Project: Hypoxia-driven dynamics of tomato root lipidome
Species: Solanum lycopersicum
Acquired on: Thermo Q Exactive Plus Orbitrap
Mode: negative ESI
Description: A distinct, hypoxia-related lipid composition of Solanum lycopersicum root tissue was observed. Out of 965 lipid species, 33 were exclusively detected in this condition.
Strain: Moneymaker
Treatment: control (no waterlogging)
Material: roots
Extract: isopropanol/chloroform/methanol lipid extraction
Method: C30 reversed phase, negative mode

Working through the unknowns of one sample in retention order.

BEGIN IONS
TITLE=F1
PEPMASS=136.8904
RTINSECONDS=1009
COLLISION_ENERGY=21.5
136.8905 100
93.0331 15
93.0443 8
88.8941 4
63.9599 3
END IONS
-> Reads as inorganic or metal-containing ion. This scan alone may not settle the call. Estimated probability 0.78.

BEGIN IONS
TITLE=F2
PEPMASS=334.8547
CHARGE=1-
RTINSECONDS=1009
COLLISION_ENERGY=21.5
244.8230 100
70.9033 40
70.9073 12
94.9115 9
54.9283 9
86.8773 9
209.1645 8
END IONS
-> Reads as inorganic or metal-containing ion. This scan alone may not settle the call. Estimated probability 0.78.

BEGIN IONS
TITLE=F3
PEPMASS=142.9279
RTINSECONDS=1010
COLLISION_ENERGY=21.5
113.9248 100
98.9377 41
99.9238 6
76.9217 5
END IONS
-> Reads as inorganic or metal-containing ion. Estimated probability 0.80.

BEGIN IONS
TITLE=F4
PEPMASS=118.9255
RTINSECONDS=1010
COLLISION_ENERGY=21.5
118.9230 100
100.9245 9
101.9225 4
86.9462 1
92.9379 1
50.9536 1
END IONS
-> Reads as inorganic or metal-containing ion. Estimated probability 0.65. The spectrum may be mixed.

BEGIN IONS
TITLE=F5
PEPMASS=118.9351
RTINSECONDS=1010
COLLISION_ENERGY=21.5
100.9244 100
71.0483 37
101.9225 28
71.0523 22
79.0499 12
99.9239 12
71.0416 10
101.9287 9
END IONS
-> Reads as inorganic or metal-containing ion. Estimated probability 0.80. The spectrum may be mixed.

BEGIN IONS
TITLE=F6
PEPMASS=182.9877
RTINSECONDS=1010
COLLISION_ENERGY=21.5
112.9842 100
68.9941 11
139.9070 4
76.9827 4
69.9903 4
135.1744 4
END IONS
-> Reads as inorganic or metal-containing ion. This scan alone may not settle the call. Estimated probability 0.78.

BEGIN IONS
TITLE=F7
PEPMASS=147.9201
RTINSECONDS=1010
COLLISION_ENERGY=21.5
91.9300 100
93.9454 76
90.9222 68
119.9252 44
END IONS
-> Reads as inorganic or metal-containing ion. Estimated probability 0.80.

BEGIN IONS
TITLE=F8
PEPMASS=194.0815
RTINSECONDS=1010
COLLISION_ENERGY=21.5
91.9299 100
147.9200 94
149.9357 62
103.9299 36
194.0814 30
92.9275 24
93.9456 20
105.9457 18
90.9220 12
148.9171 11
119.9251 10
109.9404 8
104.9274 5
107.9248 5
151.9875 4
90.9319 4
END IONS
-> Reads as inorganic or metal-containing ion. Estimated probability 0.80. The spectrum may be mixed.

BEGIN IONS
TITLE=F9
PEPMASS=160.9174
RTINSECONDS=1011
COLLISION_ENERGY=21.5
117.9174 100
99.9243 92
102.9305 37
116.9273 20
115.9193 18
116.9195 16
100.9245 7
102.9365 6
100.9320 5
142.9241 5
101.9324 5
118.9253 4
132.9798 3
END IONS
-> Reads as inorganic or metal-containing ion. Estimated probability 0.80. The spectrum may be mixed.

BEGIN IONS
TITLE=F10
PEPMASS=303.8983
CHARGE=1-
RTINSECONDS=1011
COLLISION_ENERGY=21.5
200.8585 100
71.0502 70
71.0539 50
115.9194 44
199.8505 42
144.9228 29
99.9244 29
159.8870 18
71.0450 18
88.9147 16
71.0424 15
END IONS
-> Reads as inorganic or metal-containing ion. Estimated probability 0.80.

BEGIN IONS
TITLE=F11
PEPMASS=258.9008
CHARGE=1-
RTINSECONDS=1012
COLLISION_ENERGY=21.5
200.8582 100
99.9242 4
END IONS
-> Reads as inorganic or metal-containing ion. This scan alone may not settle the call. Estimated probability 0.78.

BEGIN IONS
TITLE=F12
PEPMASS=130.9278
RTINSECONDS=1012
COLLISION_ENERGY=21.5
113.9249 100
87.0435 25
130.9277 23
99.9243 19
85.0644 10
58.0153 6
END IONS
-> Reads as inorganic or metal-containing ion. Estimated probability 0.80.

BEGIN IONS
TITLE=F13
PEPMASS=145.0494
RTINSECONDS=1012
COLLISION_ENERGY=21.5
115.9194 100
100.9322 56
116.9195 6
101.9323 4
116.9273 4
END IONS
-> Reads as inorganic or metal-containing ion. Estimated probability 0.80. The spectrum may be mixed.

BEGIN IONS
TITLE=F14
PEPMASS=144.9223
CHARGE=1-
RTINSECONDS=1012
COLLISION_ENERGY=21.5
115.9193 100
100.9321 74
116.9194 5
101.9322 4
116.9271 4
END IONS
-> Reads as inorganic or metal-containing ion. Estimated probability 0.80.

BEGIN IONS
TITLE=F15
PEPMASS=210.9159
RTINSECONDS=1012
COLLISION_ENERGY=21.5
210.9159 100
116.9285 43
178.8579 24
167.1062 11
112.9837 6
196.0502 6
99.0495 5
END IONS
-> Reads as inorganic or metal-containing ion. Estimated probability 0.80.

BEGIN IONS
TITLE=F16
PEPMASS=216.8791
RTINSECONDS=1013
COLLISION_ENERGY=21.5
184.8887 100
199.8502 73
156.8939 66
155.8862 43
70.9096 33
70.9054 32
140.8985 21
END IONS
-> Reads as inorganic or metal-containing ion. Estimated probability 0.80. The spectrum may be mixed.
